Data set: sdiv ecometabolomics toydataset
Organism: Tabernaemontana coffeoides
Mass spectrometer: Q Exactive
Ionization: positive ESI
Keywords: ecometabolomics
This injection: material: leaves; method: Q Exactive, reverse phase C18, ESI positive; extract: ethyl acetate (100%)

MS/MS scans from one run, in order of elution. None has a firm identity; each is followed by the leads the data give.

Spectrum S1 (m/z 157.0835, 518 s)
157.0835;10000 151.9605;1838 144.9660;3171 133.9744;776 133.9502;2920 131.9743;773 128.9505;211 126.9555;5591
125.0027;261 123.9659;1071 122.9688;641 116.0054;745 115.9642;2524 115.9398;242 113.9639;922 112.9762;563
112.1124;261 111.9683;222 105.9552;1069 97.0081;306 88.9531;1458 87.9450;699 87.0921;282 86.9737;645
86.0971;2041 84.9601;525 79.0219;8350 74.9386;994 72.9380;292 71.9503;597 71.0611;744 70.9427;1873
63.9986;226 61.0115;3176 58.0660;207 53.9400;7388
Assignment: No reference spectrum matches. No confident formula.

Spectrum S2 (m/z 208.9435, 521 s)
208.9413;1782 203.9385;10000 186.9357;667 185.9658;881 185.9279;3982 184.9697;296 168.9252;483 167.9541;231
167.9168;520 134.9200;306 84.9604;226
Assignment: Reads as inorganic or metal-containing ion. Estimated probability 0.80.

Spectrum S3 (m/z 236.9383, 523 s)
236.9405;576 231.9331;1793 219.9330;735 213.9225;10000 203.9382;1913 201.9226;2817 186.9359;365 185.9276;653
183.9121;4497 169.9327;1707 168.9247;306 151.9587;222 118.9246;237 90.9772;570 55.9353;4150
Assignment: Reads as inorganic or metal-containing ion. Estimated probability 0.80.

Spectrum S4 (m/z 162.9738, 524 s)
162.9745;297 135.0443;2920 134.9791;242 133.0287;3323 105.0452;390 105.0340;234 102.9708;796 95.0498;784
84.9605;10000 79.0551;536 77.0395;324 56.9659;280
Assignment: Likely calcium adduct ion: CaC3H7O3S+. Estimated probability 0.60.

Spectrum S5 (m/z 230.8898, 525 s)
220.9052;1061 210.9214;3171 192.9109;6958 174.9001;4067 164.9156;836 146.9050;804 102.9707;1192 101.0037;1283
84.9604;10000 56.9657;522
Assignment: Reads as inorganic or metal-containing ion. Estimated probability 0.80.

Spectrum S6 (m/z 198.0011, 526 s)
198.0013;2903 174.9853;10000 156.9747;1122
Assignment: Reads as inorganic or metal-containing ion. Estimated probability 0.80.

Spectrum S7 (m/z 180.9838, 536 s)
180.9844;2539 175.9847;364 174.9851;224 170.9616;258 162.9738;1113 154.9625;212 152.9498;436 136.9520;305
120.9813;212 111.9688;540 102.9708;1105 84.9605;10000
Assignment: Reads as inorganic or metal-containing ion. Estimated probability 0.80.

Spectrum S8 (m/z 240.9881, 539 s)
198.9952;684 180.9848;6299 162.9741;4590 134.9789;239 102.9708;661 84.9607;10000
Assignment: Reads as inorganic or metal-containing ion. Estimated probability 0.80.
